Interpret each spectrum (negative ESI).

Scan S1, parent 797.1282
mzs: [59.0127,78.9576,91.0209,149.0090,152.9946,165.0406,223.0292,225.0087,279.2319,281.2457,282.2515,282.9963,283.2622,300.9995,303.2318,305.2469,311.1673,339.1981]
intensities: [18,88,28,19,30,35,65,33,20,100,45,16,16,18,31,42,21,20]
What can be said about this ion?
Not annotated.

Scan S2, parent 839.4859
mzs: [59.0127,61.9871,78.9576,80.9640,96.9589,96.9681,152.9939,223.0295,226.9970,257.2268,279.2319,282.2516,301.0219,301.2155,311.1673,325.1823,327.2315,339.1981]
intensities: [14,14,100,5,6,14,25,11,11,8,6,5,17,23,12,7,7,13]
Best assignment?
Ion formula probably C46H73NaO10P-. This ion alone may not settle the call. Confidence 0.83.
Assigned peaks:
  m/z 59.0127 C2H3O2-
  m/z 78.9576 O3P-
  m/z 96.9681 H2O4P-
  m/z 257.2268 C19H29-
  m/z 279.2319 C18H31O2-
  m/z 301.0219 C13H11NaO5P-
  m/z 301.2155 C20H29O2-
  m/z 327.2315 C22H31O2-

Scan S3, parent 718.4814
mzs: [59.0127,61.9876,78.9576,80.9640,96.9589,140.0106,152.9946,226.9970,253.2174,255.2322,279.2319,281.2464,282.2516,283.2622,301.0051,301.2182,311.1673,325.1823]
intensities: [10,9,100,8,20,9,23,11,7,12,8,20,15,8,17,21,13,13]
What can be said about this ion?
Ion formula probably C41H69NO7P-. This ion alone may not settle the call. Confidence 0.87.
Assigned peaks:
  m/z 59.0127 C2H3O2-
  m/z 78.9576 O3P-
  m/z 140.0106 C2H7NO4P-
  m/z 255.2322 C16H31O2-
  m/z 279.2319 C18H31O2-
  m/z 281.2464 C18H33O2-
  m/z 283.2622 C18H35O2-
  m/z 325.1823 C24H23N-•

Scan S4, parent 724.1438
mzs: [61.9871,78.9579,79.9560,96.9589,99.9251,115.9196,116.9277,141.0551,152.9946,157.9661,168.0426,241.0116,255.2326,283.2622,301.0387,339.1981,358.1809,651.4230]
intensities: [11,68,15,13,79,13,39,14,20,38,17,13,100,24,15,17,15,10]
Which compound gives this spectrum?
No annotation.

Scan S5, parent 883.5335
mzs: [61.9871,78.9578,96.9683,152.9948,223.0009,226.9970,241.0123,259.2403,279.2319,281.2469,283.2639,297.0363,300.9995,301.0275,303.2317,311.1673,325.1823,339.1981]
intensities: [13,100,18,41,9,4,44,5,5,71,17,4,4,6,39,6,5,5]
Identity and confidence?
Ion formula probably C45H81NaO13P-. Class: Glycerophospholipids. This ion alone may not settle the call. Confidence 0.85.
Assigned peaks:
  m/z 78.9578 O3P-
  m/z 96.9683 H2O4P-
  m/z 259.2403 C19H31-
  m/z 279.2319 C18H31O2-
  m/z 281.2469 C18H33O2-
  m/z 303.2317 C20H31O2-

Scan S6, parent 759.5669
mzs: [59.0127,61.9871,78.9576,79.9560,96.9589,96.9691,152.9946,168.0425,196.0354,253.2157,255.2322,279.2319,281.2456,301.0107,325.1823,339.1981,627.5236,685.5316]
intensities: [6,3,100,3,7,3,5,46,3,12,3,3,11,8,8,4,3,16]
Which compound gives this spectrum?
Ion formula probably C41H80N2O8P-. Confidence 0.61.
Assigned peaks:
  m/z 59.0127 C2H3O2-
  m/z 78.9576 O3P-
  m/z 168.0425 C4H11NO4P-
  m/z 253.2157 C16H29O2-
  m/z 281.2456 C18H33O2-

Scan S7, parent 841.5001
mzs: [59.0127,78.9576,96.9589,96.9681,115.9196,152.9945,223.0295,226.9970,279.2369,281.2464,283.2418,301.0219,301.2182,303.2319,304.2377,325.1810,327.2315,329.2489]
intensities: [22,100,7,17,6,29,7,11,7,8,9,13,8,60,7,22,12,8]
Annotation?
Ion formula probably C46H75NaO10P-.
Assigned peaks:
  m/z 59.0127 C2H3O2-
  m/z 78.9576 O3P-
  m/z 96.9681 H2O4P-
  m/z 281.2464 C18H33O2-
  m/z 283.2418 C21H31-
  m/z 301.0219 C13H11NaO5P-
  m/z 303.2319 C20H31O2-
  m/z 327.2315 C22H31O2-

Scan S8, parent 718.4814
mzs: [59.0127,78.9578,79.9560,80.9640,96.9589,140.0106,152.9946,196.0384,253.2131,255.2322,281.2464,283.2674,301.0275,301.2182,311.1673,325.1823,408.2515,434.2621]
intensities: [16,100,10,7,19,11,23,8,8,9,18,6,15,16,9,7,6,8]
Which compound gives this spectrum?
Ion formula probably C41H69NO7P-. Class: Glycerophospholipids. Confidence 0.55.
Assigned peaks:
  m/z 59.0127 C2H3O2-
  m/z 78.9578 O3P-
  m/z 140.0106 C2H7NO4P-
  m/z 255.2322 C16H31O2-
  m/z 281.2464 C18H33O2-
  m/z 408.2515 C26H34NO3-

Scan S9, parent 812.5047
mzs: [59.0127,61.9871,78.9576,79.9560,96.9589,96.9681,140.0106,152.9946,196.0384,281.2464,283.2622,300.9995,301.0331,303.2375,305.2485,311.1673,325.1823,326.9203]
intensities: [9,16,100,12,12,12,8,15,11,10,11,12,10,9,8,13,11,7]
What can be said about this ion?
Ion formula probably C43H75NO11P-. Confidence 0.63.
Assigned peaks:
  m/z 59.0127 C2H3O2-
  m/z 78.9576 O3P-
  m/z 96.9681 H2O4P-
  m/z 140.0106 C2H7NO4P-
  m/z 281.2464 C18H33O2-
  m/z 283.2622 C18H35O2-
  m/z 301.0331 C15H9O7-
  m/z 325.1823 C24H23N-•

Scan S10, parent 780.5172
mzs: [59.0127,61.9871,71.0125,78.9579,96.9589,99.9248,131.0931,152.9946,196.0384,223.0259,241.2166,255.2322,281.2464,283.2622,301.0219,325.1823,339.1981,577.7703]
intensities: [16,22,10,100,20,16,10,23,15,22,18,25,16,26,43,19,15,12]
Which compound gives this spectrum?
Ion formula probably C43H75NO9P-. This ion alone may not settle the call. Confidence 0.65.
Assigned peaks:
  m/z 59.0127 C2H3O2-
  m/z 71.0125 C3H3O2-
  m/z 78.9579 O3P-
  m/z 241.2166 C15H29O2-
  m/z 255.2322 C16H31O2-
  m/z 281.2464 C18H33O2-
  m/z 283.2622 C18H35O2-
  m/z 325.1823 C24H23N-•
  m/z 339.1981 C25H25N-•

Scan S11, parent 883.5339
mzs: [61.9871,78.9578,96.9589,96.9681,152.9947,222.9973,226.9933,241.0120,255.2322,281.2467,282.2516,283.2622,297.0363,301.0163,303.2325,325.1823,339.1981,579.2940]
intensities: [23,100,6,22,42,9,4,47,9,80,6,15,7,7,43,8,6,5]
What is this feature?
Ion formula probably C45H81NaO13P-. Class: Glycerophospholipids. This ion alone may not settle the call. Confidence 0.88.
Assigned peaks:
  m/z 78.9578 O3P-
  m/z 96.9681 H2O4P-
  m/z 222.9973 C4H9NaO7P-
  m/z 255.2322 C16H31O2-
  m/z 281.2467 C18H33O2-
  m/z 283.2622 C18H35O2-

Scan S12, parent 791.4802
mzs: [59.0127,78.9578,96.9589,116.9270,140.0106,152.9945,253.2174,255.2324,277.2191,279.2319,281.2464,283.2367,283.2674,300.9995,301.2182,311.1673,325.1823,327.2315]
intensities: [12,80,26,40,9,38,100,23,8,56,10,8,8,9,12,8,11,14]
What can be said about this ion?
Ion formula probably C42H73NaO10P-. This ion alone may not settle the call.

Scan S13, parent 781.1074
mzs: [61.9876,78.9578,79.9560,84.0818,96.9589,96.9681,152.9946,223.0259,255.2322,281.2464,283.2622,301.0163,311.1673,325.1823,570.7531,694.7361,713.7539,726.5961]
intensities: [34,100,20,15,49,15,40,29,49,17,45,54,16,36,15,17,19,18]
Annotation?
Unassigned.

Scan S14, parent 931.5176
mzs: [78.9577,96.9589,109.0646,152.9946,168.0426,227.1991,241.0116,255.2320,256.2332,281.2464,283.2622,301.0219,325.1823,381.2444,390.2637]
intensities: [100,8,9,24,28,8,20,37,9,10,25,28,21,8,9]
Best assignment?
Tentatively the lipid PI 38:5;O3 (C47H81O16P, [M-H]-). Confidence 0.52.
Assigned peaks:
  m/z 78.9577 O3P-
  m/z 109.0646 C7H9O-
  m/z 227.1991 C14H27O2-
  m/z 255.2320 C16H31O2-
  m/z 281.2464 C18H33O2-
  m/z 283.2622 C18H35O2-

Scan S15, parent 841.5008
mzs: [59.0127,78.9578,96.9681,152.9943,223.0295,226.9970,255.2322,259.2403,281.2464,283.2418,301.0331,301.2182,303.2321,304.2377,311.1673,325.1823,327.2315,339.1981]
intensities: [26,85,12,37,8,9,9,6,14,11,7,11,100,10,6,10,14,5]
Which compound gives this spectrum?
Ion formula probably C46H75NaO10P-.
Assigned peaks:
  m/z 59.0127 C2H3O2-
  m/z 78.9578 O3P-
  m/z 96.9681 H2O4P-
  m/z 255.2322 C16H31O2-
  m/z 259.2403 C19H31-
  m/z 281.2464 C18H33O2-
  m/z 283.2418 C21H31-
  m/z 301.0331 C15H9O7-
  m/z 303.2321 C20H31O2-
  m/z 327.2315 C22H31O2-

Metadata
Species named by the depositors: Rattus norvegicus
Acquired on: Thermo Q Exactive HF-X Orbitrap
Method: negative ion mode, reversed phase HSS T3
Run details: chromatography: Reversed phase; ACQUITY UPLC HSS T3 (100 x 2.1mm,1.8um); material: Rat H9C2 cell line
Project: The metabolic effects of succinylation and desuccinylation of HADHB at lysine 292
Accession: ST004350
